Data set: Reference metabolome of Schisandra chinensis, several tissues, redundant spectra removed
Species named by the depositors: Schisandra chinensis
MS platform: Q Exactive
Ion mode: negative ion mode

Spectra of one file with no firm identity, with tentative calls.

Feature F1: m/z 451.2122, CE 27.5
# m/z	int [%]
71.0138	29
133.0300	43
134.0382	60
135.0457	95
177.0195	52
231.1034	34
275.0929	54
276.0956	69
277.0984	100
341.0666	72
Fragments with one fitting formula: 71.0138 C3H3O2-. No confident formula. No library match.

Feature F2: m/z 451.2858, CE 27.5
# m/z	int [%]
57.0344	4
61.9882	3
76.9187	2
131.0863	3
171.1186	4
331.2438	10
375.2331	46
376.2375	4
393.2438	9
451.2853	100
Best ion formula, uncertain: C29H39O4-. Confidence 0.82.
Peaks:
m/z 57.0344 C3H5O-
m/z 131.0863 C10H11-
m/z 171.1186 C13H15-
m/z 331.2438 C25H31-
m/z 375.2331 C26H31O2-
m/z 393.2438 C26H33O3-
m/z 451.2853 C29H39O4- precursor

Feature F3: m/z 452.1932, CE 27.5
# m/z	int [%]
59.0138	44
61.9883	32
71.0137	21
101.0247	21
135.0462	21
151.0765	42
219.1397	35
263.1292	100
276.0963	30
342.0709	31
Fragments with one fitting formula: 101.0247 C4H5O3-, 71.0137 C3H3O2-, 59.0138 C2H3O2-. No confident formula. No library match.

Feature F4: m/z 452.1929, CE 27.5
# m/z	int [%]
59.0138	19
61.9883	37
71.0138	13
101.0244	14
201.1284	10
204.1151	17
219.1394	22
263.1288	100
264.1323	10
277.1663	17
Fragments with one fitting formula: 101.0244 C4H5O3-, 71.0138 C3H3O2-, 59.0138 C2H3O2-. No confident formula. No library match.

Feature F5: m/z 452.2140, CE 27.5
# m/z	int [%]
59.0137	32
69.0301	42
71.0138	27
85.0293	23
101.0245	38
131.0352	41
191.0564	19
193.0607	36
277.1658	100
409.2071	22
Best ion formula, uncertain: C19H34NO11-. Confidence 0.65.
Peaks:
m/z 59.0137 C2H3O2-
m/z 71.0138 C3H3O2-
m/z 85.0293 C4H5O2-
m/z 101.0245 C4H5O3-
m/z 131.0352 C5H7O4-
m/z 191.0564 C7H11O6-
m/z 277.1658 C13H25O6-

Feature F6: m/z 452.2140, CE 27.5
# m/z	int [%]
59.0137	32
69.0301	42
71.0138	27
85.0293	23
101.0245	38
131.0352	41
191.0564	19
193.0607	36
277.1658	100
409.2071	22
Best ion formula, uncertain: C19H34NO11-. Confidence 0.65.
Peaks:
m/z 59.0137 C2H3O2-
m/z 71.0138 C3H3O2-
m/z 85.0293 C4H5O2-
m/z 101.0245 C4H5O3-
m/z 131.0352 C5H7O4-
m/z 191.0564 C7H11O6-
m/z 277.1658 C13H25O6-

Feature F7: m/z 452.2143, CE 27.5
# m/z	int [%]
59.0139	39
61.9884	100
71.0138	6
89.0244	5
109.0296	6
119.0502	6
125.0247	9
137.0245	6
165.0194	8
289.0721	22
Best ion formula, uncertain: C19H34NO11-. Confidence 0.51.
Peaks:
m/z 59.0139 C2H3O2-
m/z 71.0138 C3H3O2-
m/z 89.0244 C3H5O3-
m/z 109.0296 C6H5O2-
m/z 119.0502 C8H7O-
m/z 125.0247 C6H5O3-
m/z 137.0245 C7H5O3-
m/z 165.0194 C8H5O4-

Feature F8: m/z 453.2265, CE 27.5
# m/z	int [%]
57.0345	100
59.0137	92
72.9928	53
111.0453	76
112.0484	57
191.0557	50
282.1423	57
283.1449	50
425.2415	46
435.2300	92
Fragments with one fitting formula: 111.0453 C6H7O2-, 72.9928 C2HO3-, 59.0137 C2H3O2-, 57.0345 C3H5O-. No confident formula. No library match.

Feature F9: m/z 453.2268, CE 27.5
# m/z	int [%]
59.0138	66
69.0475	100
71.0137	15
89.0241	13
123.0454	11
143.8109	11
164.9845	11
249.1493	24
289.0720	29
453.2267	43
Fragments with one fitting formula: 123.0454 C7H7O2-, 89.0241 C3H5O3-, 71.0137 C3H3O2-, 59.0138 C2H3O2-. No confident formula. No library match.

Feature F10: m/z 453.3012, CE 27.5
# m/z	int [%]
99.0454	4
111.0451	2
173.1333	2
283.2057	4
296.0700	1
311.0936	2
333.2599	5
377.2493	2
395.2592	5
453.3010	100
Best ion formula, uncertain: C29H41O4-. Confidence 0.79.
Peaks:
m/z 99.0454 C5H7O2-
m/z 111.0451 C6H7O2-
m/z 173.1333 C13H17-
m/z 333.2599 C25H33-
m/z 377.2493 C26H33O2-
m/z 395.2592 C26H35O3-
m/z 453.3010 C29H41O4- precursor

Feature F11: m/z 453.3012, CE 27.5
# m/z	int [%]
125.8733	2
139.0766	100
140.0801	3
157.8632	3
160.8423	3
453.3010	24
Best ion formula, uncertain: C29H41O4-. Confidence 0.73.
Peaks:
m/z 139.0766 C8H11O2-
m/z 453.3010 C29H41O4- precursor

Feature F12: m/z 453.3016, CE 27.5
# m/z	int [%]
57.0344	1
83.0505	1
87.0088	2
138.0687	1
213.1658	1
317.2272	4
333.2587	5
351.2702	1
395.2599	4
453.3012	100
Best ion formula, uncertain: C29H41O4-. Confidence 0.81.
Peaks:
m/z 57.0344 C3H5O-
m/z 83.0505 C5H7O-
m/z 87.0088 C3H3O3-
m/z 138.0687 C8H10O2-•
m/z 213.1658 C16H21-
m/z 317.2272 C24H29-
m/z 333.2587 C25H33-
m/z 351.2702 C25H35O-
m/z 395.2599 C26H35O3-
m/z 453.3012 C29H41O4- precursor

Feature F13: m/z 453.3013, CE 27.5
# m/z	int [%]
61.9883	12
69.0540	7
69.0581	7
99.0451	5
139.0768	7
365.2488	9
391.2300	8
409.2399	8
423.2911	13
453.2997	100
Best ion formula, uncertain: C29H41O4-. Confidence 0.78.
Peaks:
m/z 99.0451 C5H7O2-
m/z 139.0768 C8H11O2-
m/z 365.2488 C25H33O2-
m/z 409.2399 C26H33O4-
m/z 423.2911 C28H39O3-
m/z 453.2997 C29H41O4- precursor

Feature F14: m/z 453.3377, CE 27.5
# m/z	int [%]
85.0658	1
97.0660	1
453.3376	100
Ion formula C30H45O3-; adduct and structure open. Confidence 0.99.
Peaks:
m/z 85.0658 C5H9O-
m/z 97.0660 C6H9O-
m/z 453.3376 C30H45O3- precursor

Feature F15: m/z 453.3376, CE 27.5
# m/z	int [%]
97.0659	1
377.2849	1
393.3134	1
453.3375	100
Ion formula C30H45O3-; adduct and structure open. Confidence 0.99.
Peaks:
m/z 97.0659 C6H9O-
m/z 377.2849 C27H37O-
m/z 453.3375 C30H45O3- precursor

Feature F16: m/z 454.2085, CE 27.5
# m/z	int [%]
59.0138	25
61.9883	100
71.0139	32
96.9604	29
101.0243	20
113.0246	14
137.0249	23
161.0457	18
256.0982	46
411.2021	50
Ranked ion formulas (unconfirmed): C22H32NO9- (80% of fragment height). Assuming C22H32NO9-: fragments: 411.2021 C21H31O8-, 161.0457 C6H9O5-, 137.0249 C7H5O3-, 113.0246 C5H5O3-, 101.0243 C4H5O3-, 71.0139 C3H3O2-, 59.0138 C2H3O2-. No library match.

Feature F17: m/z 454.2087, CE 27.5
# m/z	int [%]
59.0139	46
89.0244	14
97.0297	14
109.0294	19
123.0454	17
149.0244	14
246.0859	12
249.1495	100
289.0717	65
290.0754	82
Fragments with one fitting formula: 149.0244 C8H5O3-, 123.0454 C7H7O2-, 109.0294 C6H5O2-, 97.0297 C5H5O2-, 89.0244 C3H5O3-, 59.0139 C2H3O2-. No confident formula. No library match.

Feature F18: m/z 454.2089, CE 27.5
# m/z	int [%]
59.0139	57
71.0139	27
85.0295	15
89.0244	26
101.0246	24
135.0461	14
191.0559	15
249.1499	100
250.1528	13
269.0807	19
Fragments with one fitting formula: 101.0246 C4H5O3-, 89.0244 C3H5O3-, 85.0295 C4H5O2-, 71.0139 C3H3O2-, 59.0139 C2H3O2-. Possible markers: 89.0244 (lactate). No confident formula. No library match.

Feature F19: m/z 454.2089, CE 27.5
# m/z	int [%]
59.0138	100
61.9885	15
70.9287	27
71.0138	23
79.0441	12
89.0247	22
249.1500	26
Ranked ion formulas (unconfirmed): C22H32NO9- (77% of fragment height). Assuming C22H32NO9-: peaks explained: 249.1500 C15H21O3-, 89.0247 C3H5O3-, 71.0138 C3H3O2-, 59.0138 C2H3O2-. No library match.

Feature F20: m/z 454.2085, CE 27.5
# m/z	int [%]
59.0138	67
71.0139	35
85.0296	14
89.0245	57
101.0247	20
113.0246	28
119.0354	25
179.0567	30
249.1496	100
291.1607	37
Best ion formula, uncertain: C22H32NO9-. Confidence 0.82.
Peaks:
m/z 59.0138 C2H3O2-
m/z 71.0139 C3H3O2-
m/z 85.0296 C4H5O2-
m/z 89.0245 C3H5O3-
m/z 101.0247 C4H5O3-
m/z 113.0246 C5H5O3-
m/z 119.0354 C4H7O4-
m/z 179.0567 C6H11O6-
m/z 249.1496 C15H21O3-
m/z 291.1607 C17H23O4-

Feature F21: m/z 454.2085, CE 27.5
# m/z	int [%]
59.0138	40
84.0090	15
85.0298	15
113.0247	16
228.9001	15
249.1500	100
Ranked ion formulas (unconfirmed): C22H32NO9- (88% of fragment height). The first would be C22H33NO9 as [M-H]-. Assuming C22H32NO9-: fragments: 249.1500 C15H21O3-, 113.0247 C5H5O3-, 85.0298 C4H5O2-, 84.0090 C3H2NO2-, 59.0138 C2H3O2-. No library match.

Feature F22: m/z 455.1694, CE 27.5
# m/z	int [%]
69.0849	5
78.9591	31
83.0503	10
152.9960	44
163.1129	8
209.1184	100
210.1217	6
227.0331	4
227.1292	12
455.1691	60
Best ion formula, uncertain: C18H32O11P-. Confidence 0.51.
Peaks:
m/z 78.9591 O3P-
m/z 83.0503 C5H7O-
m/z 152.9960 C3H6O5P-
m/z 163.1129 C11H15O-
m/z 209.1184 C12H17O3-
m/z 227.0331 C6H12O7P-
m/z 227.1292 C12H19O4-
m/z 455.1691 C18H32O11P- precursor

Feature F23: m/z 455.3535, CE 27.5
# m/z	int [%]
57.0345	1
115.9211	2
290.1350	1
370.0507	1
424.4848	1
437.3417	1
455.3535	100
Ion formula C30H47O3-; adduct and structure open.

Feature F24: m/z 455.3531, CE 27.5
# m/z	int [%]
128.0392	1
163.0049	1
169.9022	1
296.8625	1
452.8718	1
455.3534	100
Ion formula C30H47O3-; adduct and structure open.

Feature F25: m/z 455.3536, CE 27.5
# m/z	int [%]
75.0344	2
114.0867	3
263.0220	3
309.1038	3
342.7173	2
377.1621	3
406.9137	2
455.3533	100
Best ion formula, uncertain: C30H47O3-.

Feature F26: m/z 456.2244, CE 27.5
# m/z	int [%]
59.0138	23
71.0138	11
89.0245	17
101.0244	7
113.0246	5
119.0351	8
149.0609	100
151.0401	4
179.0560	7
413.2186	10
Best ion formula, uncertain: C22H34NO9-. Confidence 0.65.
Peaks:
m/z 59.0138 C2H3O2-
m/z 71.0138 C3H3O2-
m/z 89.0245 C3H5O3-
m/z 101.0244 C4H5O3-
m/z 113.0246 C5H5O3-
m/z 119.0351 C4H7O4-
m/z 149.0609 C9H9O2-
m/z 179.0560 C6H11O6-
m/z 413.2186 C21H33O8-

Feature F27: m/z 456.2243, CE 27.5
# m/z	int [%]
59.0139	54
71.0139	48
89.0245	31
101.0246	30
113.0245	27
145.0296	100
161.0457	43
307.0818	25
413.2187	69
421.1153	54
Best ion formula, uncertain: C22H34NO9-. Confidence 0.74.
Peaks:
m/z 59.0139 C2H3O2-
m/z 71.0139 C3H3O2-
m/z 89.0245 C3H5O3-
m/z 101.0246 C4H5O3-
m/z 113.0245 C5H5O3-
m/z 145.0296 C9H5O2-
m/z 161.0457 C6H9O5-
m/z 413.2187 C21H33O8-

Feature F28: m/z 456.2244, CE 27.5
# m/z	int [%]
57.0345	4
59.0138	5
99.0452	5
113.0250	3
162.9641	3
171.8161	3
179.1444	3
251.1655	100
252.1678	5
Likely formula C22H35NO9 ([M-H]-, ion C22H34NO9-). Confidence 0.73.
Peaks:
m/z 57.0345 C3H5O-
m/z 59.0138 C2H3O2-
m/z 99.0452 C5H7O2-
m/z 251.1655 C15H23O3-

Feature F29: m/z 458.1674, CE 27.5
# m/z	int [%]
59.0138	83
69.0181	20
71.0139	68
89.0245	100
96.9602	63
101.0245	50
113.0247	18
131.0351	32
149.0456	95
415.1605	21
Best ion formula, uncertain: C20H28NO11-. Confidence 0.81.
Peaks:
m/z 59.0138 C2H3O2-
m/z 71.0139 C3H3O2-
m/z 89.0245 C3H5O3-
m/z 101.0245 C4H5O3-
m/z 113.0247 C5H5O3-
m/z 131.0351 C5H7O4-
m/z 149.0456 C5H9O5-
m/z 415.1605 C19H27O10-

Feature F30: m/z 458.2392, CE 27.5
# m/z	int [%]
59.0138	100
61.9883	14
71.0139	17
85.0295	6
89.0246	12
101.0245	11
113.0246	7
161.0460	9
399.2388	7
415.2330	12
Mass differences fit HNCO to 415.2330. Ranked ion formulas (unconfirmed): C22H36NO9- (88% of fragment height). Assuming C22H36NO9-: fragment formulas: 399.2388 C21H35O7-, 161.0460 C6H9O5-, 113.0246 C5H5O3-, 101.0245 C4H5O3-, 89.0246 C3H5O3-, 85.0295 C4H5O2-, 71.0139 C3H3O2-, 59.0138 C2H3O2-. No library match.

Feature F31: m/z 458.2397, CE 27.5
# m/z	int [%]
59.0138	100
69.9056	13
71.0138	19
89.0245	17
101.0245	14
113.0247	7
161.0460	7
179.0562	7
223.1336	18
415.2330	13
Ranked ion formulas (unconfirmed): C22H36NO9- (70% of fragment height). Assuming C22H36NO9-: assigned ions: 223.1336 C13H19O3-, 179.0562 C6H11O6-, 161.0460 C6H9O5-, 113.0247 C5H5O3-, 101.0245 C4H5O3-, 89.0245 C3H5O3-, 71.0138 C3H3O2-, 59.0138 C2H3O2-. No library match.

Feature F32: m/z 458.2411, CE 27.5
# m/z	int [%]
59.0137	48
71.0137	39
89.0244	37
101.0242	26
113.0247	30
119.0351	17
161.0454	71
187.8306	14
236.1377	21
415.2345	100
Best ion formula, uncertain: C22H36NO9-. Confidence 0.75.
Peaks:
m/z 59.0137 C2H3O2-
m/z 71.0137 C3H3O2-
m/z 89.0244 C3H5O3-
m/z 101.0242 C4H5O3-
m/z 113.0247 C5H5O3-
m/z 119.0351 C4H7O4-
m/z 161.0454 C6H9O5-
m/z 415.2345 C21H35O8-

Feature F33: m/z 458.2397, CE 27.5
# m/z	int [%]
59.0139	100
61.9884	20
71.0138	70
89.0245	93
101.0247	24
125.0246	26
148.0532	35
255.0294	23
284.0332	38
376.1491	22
Ranked ion formulas (unconfirmed): C22H36NO9- (73% of fragment height). Assuming C22H36NO9-: main product ions: 125.0246 C6H5O3-, 101.0247 C4H5O3-, 89.0245 C3H5O3-, 71.0138 C3H3O2-, 59.0139 C2H3O2-. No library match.

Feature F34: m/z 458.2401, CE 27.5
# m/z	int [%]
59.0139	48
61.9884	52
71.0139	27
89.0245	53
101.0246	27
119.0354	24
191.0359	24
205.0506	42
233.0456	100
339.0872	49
Best ion formula, uncertain: C22H36NO9-. Confidence 0.60.
Peaks:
m/z 59.0139 C2H3O2-
m/z 71.0139 C3H3O2-
m/z 89.0245 C3H5O3-
m/z 101.0246 C4H5O3-
m/z 119.0354 C4H7O4-
m/z 191.0359 C10H7O4-
m/z 205.0506 C11H9O4-
m/z 233.0456 C12H9O5-
